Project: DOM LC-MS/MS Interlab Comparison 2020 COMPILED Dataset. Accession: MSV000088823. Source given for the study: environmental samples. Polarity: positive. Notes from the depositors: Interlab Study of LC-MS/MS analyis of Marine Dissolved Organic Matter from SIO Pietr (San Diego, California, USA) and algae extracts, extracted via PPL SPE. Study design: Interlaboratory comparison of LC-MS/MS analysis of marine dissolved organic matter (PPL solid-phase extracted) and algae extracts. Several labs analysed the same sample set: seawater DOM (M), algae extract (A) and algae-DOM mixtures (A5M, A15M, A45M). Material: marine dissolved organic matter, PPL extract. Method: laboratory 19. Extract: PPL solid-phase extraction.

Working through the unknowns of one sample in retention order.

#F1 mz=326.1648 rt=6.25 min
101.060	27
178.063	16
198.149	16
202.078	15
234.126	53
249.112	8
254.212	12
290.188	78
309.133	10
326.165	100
Neutral losses: HCl to 290.188. Low-mass fragments fit 101.060 C5H9O2+.

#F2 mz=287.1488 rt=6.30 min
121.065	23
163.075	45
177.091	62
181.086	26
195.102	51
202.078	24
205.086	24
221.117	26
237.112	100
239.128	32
Ion C14H23O6+, likely [M+H]+ of C14H22O6; structure open. Confidence 0.86.
Peak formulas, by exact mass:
  121.065 C8H9O+ loss of C6H14O5
  177.091 C11H13O2+ loss of C3H10O4
  181.086 C10H13O3+ loss of C4H10O3
  195.102 C11H15O3+ loss of C3H8O3
  205.086 C12H13O3+ loss of C2H10O3
  221.117 C13H17O3+ loss of CH6O3
  237.112 C13H17O4+ loss of CH6O2
  239.128 C13H19O4+ loss of CH4O2

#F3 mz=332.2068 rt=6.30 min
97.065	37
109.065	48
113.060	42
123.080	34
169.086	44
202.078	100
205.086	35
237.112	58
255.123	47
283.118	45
Ion C16H30NO6+, likely [M+NH4]+ of C16H26O6; structure open. This scan alone may not settle the call. Confidence 0.92.
Peak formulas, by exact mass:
  97.065 C6H9O+
  109.065 C7H9O+
  113.060 C6H9O2+
  169.086 C9H13O3+ loss of C7H17NO3
  237.112 C13H17O4+ loss of C3H13NO2
  255.123 C13H19O5+ loss of C3H11NO

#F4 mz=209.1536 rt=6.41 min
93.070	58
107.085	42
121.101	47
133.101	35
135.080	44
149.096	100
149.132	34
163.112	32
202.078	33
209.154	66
Ion C13H21O2+, likely [M+H]+ of C13H20O2; structure open. Confidence 0.84.
Peak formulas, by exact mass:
  93.070 C7H9+ loss of C6H12O2
  107.085 C8H11+ loss of C5H10O2
  133.101 C10H13+ loss of C3H8O2
  135.080 C9H11O+ loss of C4H10O
  149.096 C10H13O+ loss of C3H8O
  149.132 C11H17+ loss of C2H4O2
  163.112 C11H15O+ loss of C2H6O
  209.154 precursor
Ranked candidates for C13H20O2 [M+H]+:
  CC(=O)C=CC12OC1(C)CCCC2(C)C: 0.12
  none of these: 0.88

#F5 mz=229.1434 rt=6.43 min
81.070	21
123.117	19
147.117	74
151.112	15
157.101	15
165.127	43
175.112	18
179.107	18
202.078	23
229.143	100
Probably FA 12:2;O2, C12H20O4, as [M+H]+. Confidence 0.75.
Peak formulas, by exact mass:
  81.070 C6H9+ loss of C6H12O4
  123.117 C9H15+ loss of C3H6O4
  147.117 C11H15+ loss of CH6O4
  151.112 C10H15O+ loss of C2H6O3
  157.101 C12H13+ loss of H8O4
  165.127 C11H17O+ loss of CH2O2 + H2O
  175.112 C12H15O+ loss of 3 H2O
  179.107 C11H15O2+ loss of CH6O2
  229.143 precursor

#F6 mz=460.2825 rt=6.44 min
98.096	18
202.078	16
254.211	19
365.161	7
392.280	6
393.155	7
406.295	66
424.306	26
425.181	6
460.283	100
Neutral losses: HCl to 424.306. Low-mass fragments fit 98.096 C6H12N+.

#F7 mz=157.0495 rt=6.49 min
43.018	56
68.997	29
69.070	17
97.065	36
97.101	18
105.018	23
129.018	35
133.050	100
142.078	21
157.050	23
The ion is C7H9O4+. Confidence 0.99.
Peak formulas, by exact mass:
  43.018 C2H3O+ loss of C5H6O3
  68.997 C3HO2+ loss of C4H8O2
  69.070 C5H9+ loss of C2O4
  105.018 C3H5O4+ loss of C4H4
  129.018 C5H5O4+ loss of C2H4
  157.050 precursor

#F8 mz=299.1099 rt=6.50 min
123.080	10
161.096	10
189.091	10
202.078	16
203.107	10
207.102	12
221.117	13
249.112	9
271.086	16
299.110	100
The ion is C12H20NaO7+. This ion alone may not settle the call. Confidence 0.97.
Peak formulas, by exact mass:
  161.096 C11H13O+ loss of CH7NaO6
  207.102 C12H15O3+ loss of H5NaO4
  299.110 precursor

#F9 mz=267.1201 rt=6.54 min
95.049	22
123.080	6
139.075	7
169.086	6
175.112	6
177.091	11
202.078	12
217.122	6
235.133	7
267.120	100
Ion C12H20NaO5+, likely [M+Na]+ of C12H20O5; structure open. This scan alone may not settle the call. Confidence 0.70.
Peak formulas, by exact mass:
  95.049 C6H7O+ loss of C6H13NaO4
  139.075 C8H11O2+ loss of C4H9NaO3
  169.086 C9H13O3+ loss of C3H7NaO2
  175.112 C12H15O+ loss of H5NaO4
  177.091 C11H13O2+ loss of CH7NaO3
  267.120 precursor

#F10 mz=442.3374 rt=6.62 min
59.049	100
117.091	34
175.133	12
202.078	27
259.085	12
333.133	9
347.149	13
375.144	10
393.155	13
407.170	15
Likely PPG (7), CC(O)COC(C)COC(C)COC(C)COC(C)COC(C)COC(C)CO (C21H44O8, [M+NH4]+). Confidence 0.83.
Peak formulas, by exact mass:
  59.049 C3H7O+
  117.091 C6H13O2+
  175.133 C9H19O3+
Ranked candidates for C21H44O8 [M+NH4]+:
  PPG (7), CC(O)COC(C)COC(C)COC(C)COC(C)COC(C)COC(C)CO: 0.83
  none of these: 0.17

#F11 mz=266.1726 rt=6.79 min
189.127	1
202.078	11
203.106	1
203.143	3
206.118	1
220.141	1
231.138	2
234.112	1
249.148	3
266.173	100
The ion is C13H25NNaO3+. This ion alone may not settle the call.

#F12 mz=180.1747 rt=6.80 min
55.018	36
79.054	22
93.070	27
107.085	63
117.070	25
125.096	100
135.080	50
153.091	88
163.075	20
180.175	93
The ion is C12H22N+. May be an in-source fragment. Some main peaks are unassigned, so the spectrum may be mixed.

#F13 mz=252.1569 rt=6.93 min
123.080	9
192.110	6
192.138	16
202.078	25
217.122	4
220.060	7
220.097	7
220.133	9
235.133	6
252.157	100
The ion is C12H23NNaO3+. This ion alone may not settle the call.

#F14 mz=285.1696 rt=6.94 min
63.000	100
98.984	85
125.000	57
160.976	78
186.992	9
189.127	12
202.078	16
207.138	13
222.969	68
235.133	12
Probably not a sample metabolite as such: calcium adduct ion, CaC10H28N3O2Na+. Confidence 0.54.

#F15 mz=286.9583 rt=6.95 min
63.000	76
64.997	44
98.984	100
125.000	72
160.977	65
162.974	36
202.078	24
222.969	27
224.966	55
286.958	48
Tentatively Tris(2-chloroethyl) phosphate, O=P(OCCCl)(OCCCl)OCCCl (C6H12Cl3O4P, [M+H]+). What was isolated is the M+2 isotope of that ion. Confidence 0.59.

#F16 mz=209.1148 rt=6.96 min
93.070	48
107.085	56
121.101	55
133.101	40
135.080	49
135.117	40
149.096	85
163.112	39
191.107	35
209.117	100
Low-mass fragments fit 135.080 C9H11O+. Tentative formulas, best first: C10H18NaO3+ 0.17.

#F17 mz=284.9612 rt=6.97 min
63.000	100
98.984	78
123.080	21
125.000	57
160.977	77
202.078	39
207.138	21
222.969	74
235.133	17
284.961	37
Tentatively Tris(2-chloroethyl) phosphate, O=P(OCCCl)(OCCCl)OCCCl (C6H12Cl3O4P, [M+H]+). Confidence 0.53.
Ranked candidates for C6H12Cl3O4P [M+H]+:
  Tris(2-chloroethyl) phosphate, O=P(OCCCl)(OCCCl)OCCCl: 0.53
  none of these: 0.47

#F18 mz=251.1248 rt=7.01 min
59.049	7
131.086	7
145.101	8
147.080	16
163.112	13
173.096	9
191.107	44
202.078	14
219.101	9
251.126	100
Ion C12H20NaO4+, likely [M+Na]+ of C12H20O4; structure open. This scan alone may not settle the call. Confidence 0.84.
Peak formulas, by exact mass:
  59.049 C3H7O+ loss of C9H13NaO3
  131.086 C10H11+ loss of C2H9NaO4
  145.101 C11H13+ loss of CH7NaO4
  147.080 C10H11O+ loss of C2H9NaO3
  163.112 C11H15O+ loss of CH5NaO3
  173.096 C12H13O+ loss of H7NaO3
  191.107 C12H15O2+ loss of H5NaO2
  251.126 precursor

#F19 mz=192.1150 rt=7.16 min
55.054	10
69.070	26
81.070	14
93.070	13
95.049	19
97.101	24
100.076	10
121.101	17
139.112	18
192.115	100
Low-mass fragments fit 139.112 C9H15O+, 100.076 C5H10NO+, 97.101 C7H13+, 95.049 C6H7O+, 93.070 C7H9+, 81.070 C6H9+, 69.070 C5H9+, 55.054 C4H7+.

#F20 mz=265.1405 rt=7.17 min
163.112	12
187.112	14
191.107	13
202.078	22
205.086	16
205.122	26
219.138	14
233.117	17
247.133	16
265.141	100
Tentative composition C13H22NaO4+. This ion alone may not settle the call. Confidence 0.63.
Peak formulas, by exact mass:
  163.112 C11H15O+ loss of C2H7NaO3
  187.112 C13H15O+ loss of H7NaO3
  191.107 C12H15O2+ loss of CH7NaO2
  205.122 C13H17O2+ loss of H5NaO2
  265.141 precursor

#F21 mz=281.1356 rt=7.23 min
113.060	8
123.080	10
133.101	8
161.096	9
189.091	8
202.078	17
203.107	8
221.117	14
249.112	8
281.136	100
Ion C13H22NaO5+, likely [M+Na]+ of C13H22O5; structure open. This ion alone may not settle the call. Confidence 0.76.
Peak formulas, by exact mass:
  113.060 C6H9O2+ loss of C7H13NaO3
  133.101 C10H13+ loss of C3H9NaO5
  161.096 C11H13O+ loss of C2H9NaO4
  189.091 C12H13O2+ loss of CH9NaO3
  203.107 C13H15O2+ loss of H7NaO3
  221.117 C13H17O3+ loss of H5NaO2
  281.136 precursor

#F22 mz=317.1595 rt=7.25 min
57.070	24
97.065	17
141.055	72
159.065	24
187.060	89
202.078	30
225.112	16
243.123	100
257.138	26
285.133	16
Ion C15H25O7+, likely [M+H]+ of C15H24O7; structure open. Confidence 0.74.
Peak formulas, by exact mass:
  57.070 C4H9+
  97.065 C6H9O+
  141.055 C7H9O3+ loss of C8H16O4
  159.065 C7H11O4+ loss of C8H14O3
  187.060 C8H11O5+ loss of C7H14O2
  225.112 C12H17O4+ loss of C3H8O3
  243.123 C12H19O5+ loss of C3H6O2
  257.138 C13H21O5+ loss of C2H4O2
  285.133 C14H21O6+ loss of CH4O

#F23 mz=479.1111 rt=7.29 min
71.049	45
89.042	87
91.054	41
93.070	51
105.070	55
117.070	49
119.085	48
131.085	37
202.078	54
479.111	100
Low-mass fragments fit 131.085 C10H11+, 119.085 C9H11+, 117.070 C9H9+, 105.070 C8H9+, 93.070 C7H9+, 91.054 C7H7+, 71.049 C4H7O+.

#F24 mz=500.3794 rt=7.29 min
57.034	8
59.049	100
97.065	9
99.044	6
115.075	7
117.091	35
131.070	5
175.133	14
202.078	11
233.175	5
Tentatively PPG (8), CC(O)COC(C)COC(C)COC(C)COC(C)COC(C)COC(C)COC(C)CO (C24H50O9, [M+NH4]+). Class: Organooxygen compounds. Confidence 0.68.
Peak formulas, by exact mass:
  57.034 C3H5O+
  59.049 C3H7O+
  97.065 C6H9O+
  99.044 C5H7O2+
  115.075 C6H11O2+
  117.091 C6H13O2+
  131.070 C6H11O3+
  175.133 C9H19O3+
  233.175 C12H25O4+
Ranked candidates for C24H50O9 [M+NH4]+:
  PPG (8), CC(O)COC(C)COC(C)COC(C)COC(C)COC(C)COC(C)COC(C)CO: 0.68
  CC(O)COC(C)COC(C)COC(C)COCC(C)OCC(C)OCC(C)OCC(C)O: 0.06
  none of these: 0.26

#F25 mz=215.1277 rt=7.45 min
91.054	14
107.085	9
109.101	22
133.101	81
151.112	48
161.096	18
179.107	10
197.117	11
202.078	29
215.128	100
Tentatively the lipid FA 11:2;O2 (C11H18O4, [M+H]+). Confidence 0.59.
Peak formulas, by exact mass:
  91.054 C7H7+ loss of C4H12O4
  107.085 C8H11+ loss of C3H8O4
  109.101 C8H13+ loss of C3H6O4
  133.101 C10H13+ loss of CH6O4
  151.112 C10H15O+ loss of CH2O2 + H2O
  161.096 C11H13O+ loss of 3 H2O
  179.107 C11H15O2+ loss of 2 H2O
  197.117 C11H17O3+ loss of H2O
  215.128 precursor

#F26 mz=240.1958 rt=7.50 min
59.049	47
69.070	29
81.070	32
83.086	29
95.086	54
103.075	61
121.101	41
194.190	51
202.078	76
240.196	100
Tentative composition C14H26NO2+. Confidence 0.79.
Peak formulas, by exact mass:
  59.049 C3H7O+ loss of C11H19NO
  69.070 C5H9+ loss of C9H17NO2
  81.070 C6H9+ loss of C8H17NO2
  83.086 C6H11+ loss of C8H15NO2
  95.086 C7H11+ loss of C7H15NO2
  103.075 C5H11O2+ loss of C9H15N
  194.190 C13H24N+ loss of CH2O2
  240.196 precursor

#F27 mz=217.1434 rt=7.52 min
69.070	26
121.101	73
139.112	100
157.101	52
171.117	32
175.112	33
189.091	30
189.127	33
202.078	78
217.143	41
Ion C11H21O4+, likely [M+H]+ of C11H20O4; structure open. Confidence 0.77.
Peak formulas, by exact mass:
  69.070 C5H9+ loss of C6H12O4
  139.112 C9H15O+ loss of C2H6O3
  217.143 precursor

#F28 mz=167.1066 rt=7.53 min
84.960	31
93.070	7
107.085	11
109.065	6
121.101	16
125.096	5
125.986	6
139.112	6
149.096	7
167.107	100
The ion is C10H15O2+. Confidence 1.00.
Peak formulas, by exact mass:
  93.070 C7H9+ loss of C3H6O2
  107.085 C8H11+ loss of C2H4O2
  109.065 C7H9O+ loss of C3H6O
  125.096 C8H13O+ loss of C2H2O
  139.112 C9H15O+ loss of CO
  149.096 C10H13O+ loss of H2O
  167.107 precursor

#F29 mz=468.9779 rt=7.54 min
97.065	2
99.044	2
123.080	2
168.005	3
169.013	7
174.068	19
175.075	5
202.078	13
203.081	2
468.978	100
Low-mass fragments fit 99.044 C5H7O2+, 97.065 C6H9O+.

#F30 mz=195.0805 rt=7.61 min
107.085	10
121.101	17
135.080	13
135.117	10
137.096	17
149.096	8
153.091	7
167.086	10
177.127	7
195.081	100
Neutral losses: CO to 167.086.
